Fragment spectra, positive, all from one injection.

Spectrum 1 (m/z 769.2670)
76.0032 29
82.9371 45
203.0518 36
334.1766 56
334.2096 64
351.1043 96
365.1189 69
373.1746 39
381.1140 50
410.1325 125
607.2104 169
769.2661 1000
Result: Ion C37H46NaO16+, likely [M+Na]+ of C37H46O16; structure open. Retention 5.2 min.

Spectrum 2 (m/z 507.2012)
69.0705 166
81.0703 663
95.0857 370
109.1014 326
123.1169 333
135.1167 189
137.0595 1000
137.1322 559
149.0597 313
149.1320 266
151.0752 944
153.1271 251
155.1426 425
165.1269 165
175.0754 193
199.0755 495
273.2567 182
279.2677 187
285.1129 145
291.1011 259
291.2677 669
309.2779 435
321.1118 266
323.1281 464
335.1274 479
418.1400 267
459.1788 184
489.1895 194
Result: Ion C29H31O8+, likely [M+H]+ of C29H30O8; structure open. A better scan would help confirm this. Retention 5.2 min.
Peaks:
69.0705 = C5H9+
81.0703 = C6H9+
95.0857 = C7H11+
109.1014 = C8H13+
123.1169 = C9H15+
135.1167 = C10H15+
137.0595 = C8H9O2+
137.1322 = C10H17+
149.0597 = C9H9O2+
149.1320 = C11H17+
151.0752 = C9H11O2+
153.1271 = C10H17O+
155.1426 = C10H19O+
165.1269 = C11H17O+
175.0754 = C11H11O2+
199.0755 = C13H11O2+
285.1129 = C17H17O4+
291.1011 = C19H15O3+
321.1118 = C20H17O4+
323.1281 = C20H19O4+
335.1274 = C21H19O4+
418.1400 = C25H22O6+•
459.1788 = C28H27O6+ (loss of CH4O2)
489.1895 = C29H29O7+ (loss of H2O)

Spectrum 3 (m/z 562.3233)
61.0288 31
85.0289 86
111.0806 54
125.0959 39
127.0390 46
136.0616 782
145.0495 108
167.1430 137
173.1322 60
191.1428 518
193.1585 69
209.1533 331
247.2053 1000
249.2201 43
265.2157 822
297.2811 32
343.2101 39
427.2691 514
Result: Ion C27H48NO11+, likely [M+NH4]+ of C27H44O11; structure open. A better scan would help confirm this. Retention 5.3 min.
Peaks:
85.0289 = C4H5O2+
111.0806 = C7H11O+
127.0390 = C6H7O3+
145.0495 = C6H9O4+
167.1430 = C11H19O+
173.1322 = C13H17+
191.1428 = C13H19O+
193.1585 = C13H21O+
209.1533 = C13H21O2+
247.2053 = C17H27O+
265.2157 = C17H29O2+
427.2691 = C23H39O7+

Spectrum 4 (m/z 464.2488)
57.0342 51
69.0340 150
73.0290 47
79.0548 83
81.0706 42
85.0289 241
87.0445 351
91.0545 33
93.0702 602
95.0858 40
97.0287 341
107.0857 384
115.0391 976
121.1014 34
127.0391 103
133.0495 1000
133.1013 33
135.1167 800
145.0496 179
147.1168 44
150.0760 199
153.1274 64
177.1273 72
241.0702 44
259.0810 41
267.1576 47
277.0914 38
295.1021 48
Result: Tentatively CC1(C)C2C=C(COC3OC(COC4OCC(O)(CO)C4O)C(O)C(O)C3O)CC1C2 or a related isomer (C21H34O10, [M+NH4]+). Class: Prenol lipids. Retention 5.3 min.
Peaks:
57.0342 = C3H5O+
69.0340 = C4H5O+
73.0290 = C3H5O2+
79.0548 = C6H7+
81.0706 = C6H9+
85.0289 = C4H5O2+
87.0445 = C4H7O2+
93.0702 = C7H9+
95.0858 = C7H11+
97.0287 = C5H5O2+
107.0857 = C8H11+
115.0391 = C5H7O3+
127.0391 = C6H7O3+
133.0495 = C5H9O4+
135.1167 = C10H15+
145.0496 = C6H9O4+
147.1168 = C11H15+
150.0760 = C5H12NO4+
153.1274 = C10H17O+
177.1273 = C12H17O+
241.0702 = C11H13O6+
259.0810 = C11H15O7+
295.1021 = C11H19O9+
Candidates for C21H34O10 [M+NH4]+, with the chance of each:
CC1(C)C2CC=C(COC3OC(COC4OCC(O)(CO)C4O)C(O)C(O)C3O)C1C2, p=0.07
CC1(C)C2CC=C(COC3OC(COC4OC(CO)C(O)C4O)C(O)C(O)C3O)C1C2, p=0.06
CC1(C)C2C=C(COC3OC(COC4OCC(O)(CO)C4O)C(O)C(O)C3O)CC1C2, p=0.06
CC1(C)C2CC=C(COC3OC(COC4OCC(O)C(O)C4O)C(O)C(O)C3O)C1C2, p=0.05
none of these, p=0.76

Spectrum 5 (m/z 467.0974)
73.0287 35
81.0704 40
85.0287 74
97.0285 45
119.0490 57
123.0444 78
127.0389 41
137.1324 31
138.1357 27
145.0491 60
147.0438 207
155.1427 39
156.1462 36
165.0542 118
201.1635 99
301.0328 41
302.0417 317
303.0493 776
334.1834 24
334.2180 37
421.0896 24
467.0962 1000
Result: By mass alone: 155.1427 C10H19O+, 145.0491 C6H9O4+, 127.0389 C6H7O3+, 123.0444 C7H7O2+, 97.0285 C5H5O2+, 85.0287 C4H5O2+. Tentative formulas, best first: C16H25N2O10P2+ (score 0.14, explains 84%). Retention 5.3 min.

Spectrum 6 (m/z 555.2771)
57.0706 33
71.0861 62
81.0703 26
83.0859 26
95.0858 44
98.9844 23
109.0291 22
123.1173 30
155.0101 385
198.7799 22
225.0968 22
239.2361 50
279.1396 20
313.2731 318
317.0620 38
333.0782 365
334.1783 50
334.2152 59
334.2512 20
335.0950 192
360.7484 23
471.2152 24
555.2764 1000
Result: Ion C26H44NaO11+, likely [M+Na]+ of C26H44O11; structure open. Retention 5.4 min.
Peaks:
57.0706 = C4H9+
71.0861 = C5H11+
81.0703 = C6H9+
83.0859 = C6H11+
95.0858 = C7H11+
109.0291 = C6H5O2+
123.1173 = C9H15+
225.0968 = C8H17O7+
239.2361 = C16H31O+
313.2731 = C19H37O3+
333.0782 = C11H18NaO10+
335.0950 = C11H20NaO10+
555.2764 = C26H44NaO11+ precursor

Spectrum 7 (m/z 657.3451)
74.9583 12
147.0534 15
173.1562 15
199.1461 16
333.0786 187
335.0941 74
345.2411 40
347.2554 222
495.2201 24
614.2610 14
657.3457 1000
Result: Best ion formula, uncertain: C31H54NaO13+. Retention 5.4 min.
Peaks:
333.0786 = C11H18NaO10+
335.0941 = C11H20NaO10+
347.2554 = C20H36NaO3+
495.2201 = C23H36NaO10+
657.3457 = C31H54NaO13+ precursor

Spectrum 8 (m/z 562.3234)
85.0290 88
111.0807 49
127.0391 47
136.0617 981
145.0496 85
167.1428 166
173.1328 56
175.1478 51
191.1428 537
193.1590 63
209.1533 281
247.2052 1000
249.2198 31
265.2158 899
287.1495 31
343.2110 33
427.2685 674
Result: By mass alone: 173.1328 C13H17+, 167.1428 C11H19O+, 145.0496 C6H9O4+, 136.0617 C5H6N5+. Possible markers: 136.0617 (protonated adenine). Retention 5.4 min.

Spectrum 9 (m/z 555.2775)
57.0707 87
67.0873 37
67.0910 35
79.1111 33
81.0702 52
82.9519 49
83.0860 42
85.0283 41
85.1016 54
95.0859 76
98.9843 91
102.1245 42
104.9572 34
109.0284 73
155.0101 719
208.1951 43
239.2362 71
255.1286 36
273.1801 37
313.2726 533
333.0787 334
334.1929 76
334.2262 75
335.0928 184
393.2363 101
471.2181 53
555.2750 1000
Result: Ion C26H44NaO11+, likely [M+Na]+ of C26H44O11; structure open. Retention 5.4 min.
Peaks:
57.0707 = C4H9+
81.0702 = C6H9+
83.0860 = C6H11+
85.0283 = C4H5O2+
85.1016 = C6H13+
95.0859 = C7H11+
109.0284 = C6H5O2+
239.2362 = C16H31O+
313.2726 = C19H37O3+
333.0787 = C11H18NaO10+
555.2750 = C26H44NaO11+ precursor

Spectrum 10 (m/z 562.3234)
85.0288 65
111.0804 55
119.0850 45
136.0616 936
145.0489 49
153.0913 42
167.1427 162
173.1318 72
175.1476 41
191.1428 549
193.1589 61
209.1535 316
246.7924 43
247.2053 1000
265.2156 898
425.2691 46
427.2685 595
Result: By mass alone: 167.1427 C11H19O+, 136.0616 C5H6N5+, 111.0804 C7H11O+, 85.0288 C4H5O2+. Possible markers: 136.0616 (protonated adenine). Tentative formulas, best first: C28H44N5O7+ (score 0.09, explains 88%). Retention 5.4 min.

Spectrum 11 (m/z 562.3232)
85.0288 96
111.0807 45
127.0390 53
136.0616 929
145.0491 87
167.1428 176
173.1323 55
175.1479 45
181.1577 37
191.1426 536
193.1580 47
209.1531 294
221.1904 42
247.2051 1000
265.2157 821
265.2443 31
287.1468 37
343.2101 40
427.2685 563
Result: Best ion formula, uncertain: C27H48NO11+. A better scan would help confirm this. Retention 5.4 min.
Peaks:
85.0288 = C4H5O2+
111.0807 = C7H11O+
127.0390 = C6H7O3+
145.0491 = C6H9O4+
167.1428 = C11H19O+
173.1323 = C13H17+
175.1479 = C13H19+
191.1426 = C13H19O+
193.1580 = C13H21O+
209.1531 = C13H21O2+
221.1904 = C15H25O+
247.2051 = C17H27O+
265.2157 = C17H29O2+
427.2685 = C23H39O7+

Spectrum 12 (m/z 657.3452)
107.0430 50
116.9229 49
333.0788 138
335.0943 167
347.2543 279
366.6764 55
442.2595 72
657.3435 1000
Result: Best ion formula, uncertain: C31H54NaO13+. Retention 5.4 min.

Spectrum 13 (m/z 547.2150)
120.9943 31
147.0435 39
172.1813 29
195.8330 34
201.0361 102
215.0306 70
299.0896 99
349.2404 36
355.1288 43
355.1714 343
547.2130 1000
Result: Ion C26H36NaO11+, likely [M+Na]+ of C26H36O11; structure open. Retention 5.4 min.

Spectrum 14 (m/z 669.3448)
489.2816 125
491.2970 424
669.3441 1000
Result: Best ion formula, uncertain: C32H54NaO13+. Retention 5.5 min.
Peaks:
489.2816 = C26H42NaO7+
491.2970 = C26H44NaO7+
669.3441 = C32H54NaO13+ precursor

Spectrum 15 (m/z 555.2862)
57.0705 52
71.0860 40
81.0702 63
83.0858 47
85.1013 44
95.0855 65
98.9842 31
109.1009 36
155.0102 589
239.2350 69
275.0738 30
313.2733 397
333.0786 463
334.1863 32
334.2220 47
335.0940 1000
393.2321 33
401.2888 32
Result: By mass alone: 95.0855 C7H11+, 81.0702 C6H9+. Retention 5.5 min.

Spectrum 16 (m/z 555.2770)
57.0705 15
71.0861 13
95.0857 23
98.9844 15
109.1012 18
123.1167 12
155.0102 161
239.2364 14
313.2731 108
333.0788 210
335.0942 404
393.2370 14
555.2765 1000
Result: Ion C26H44NaO11+, likely [M+Na]+ of C26H44O11; structure open. Retention 5.5 min.
Peaks:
95.0857 = C7H11+
109.1012 = C8H13+
313.2731 = C19H37O3+
333.0788 = C11H18NaO10+
335.0942 = C11H20NaO10+
555.2765 = C26H44NaO11+ precursor

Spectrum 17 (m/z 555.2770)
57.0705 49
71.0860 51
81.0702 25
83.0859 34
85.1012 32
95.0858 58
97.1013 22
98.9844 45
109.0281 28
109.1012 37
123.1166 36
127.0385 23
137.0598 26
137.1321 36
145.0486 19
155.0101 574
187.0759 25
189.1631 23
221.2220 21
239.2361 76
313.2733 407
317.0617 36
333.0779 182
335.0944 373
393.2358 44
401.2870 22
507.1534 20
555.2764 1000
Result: Ion C26H44NaO11+, likely [M+Na]+ of C26H44O11; structure open. Retention 5.5 min.
Peaks:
57.0705 = C4H9+
71.0860 = C5H11+
81.0702 = C6H9+
83.0859 = C6H11+
85.1012 = C6H13+
95.0858 = C7H11+
109.0281 = C6H5O2+
109.1012 = C8H13+
123.1166 = C9H15+
137.0598 = C8H9O2+
137.1321 = C10H17+
187.0759 = C12H11O2+
189.1631 = C14H21+
239.2361 = C16H31O+
313.2733 = C19H37O3+
335.0944 = C11H20NaO10+
555.2764 = C26H44NaO11+ precursor

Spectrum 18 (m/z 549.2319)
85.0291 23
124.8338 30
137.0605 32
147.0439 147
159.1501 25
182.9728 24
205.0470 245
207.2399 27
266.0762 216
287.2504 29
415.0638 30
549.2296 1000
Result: Composition C28H37O11+; not identified further. A better scan would help confirm this. Retention 5.5 min.

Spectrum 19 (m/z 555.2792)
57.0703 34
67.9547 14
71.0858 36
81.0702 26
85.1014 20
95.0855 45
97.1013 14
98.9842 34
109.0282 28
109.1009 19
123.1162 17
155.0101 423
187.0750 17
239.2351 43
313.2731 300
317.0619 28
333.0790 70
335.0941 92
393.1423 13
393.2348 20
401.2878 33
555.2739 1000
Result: By mass alone: 109.0282 C6H5O2+, 95.0855 C7H11+, 81.0702 C6H9+, 71.0858 C5H11+. Retention 5.5 min.

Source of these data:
Organism: Silphium terebinthinaceum
Instrument: Orbitrap Fusion
Study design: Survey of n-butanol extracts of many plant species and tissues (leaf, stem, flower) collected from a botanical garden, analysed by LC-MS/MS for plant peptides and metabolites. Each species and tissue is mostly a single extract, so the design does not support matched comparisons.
Material: leaf
Setting: botanical garden, adult live plants
Study: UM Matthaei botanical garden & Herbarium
Tags: Plant peptides
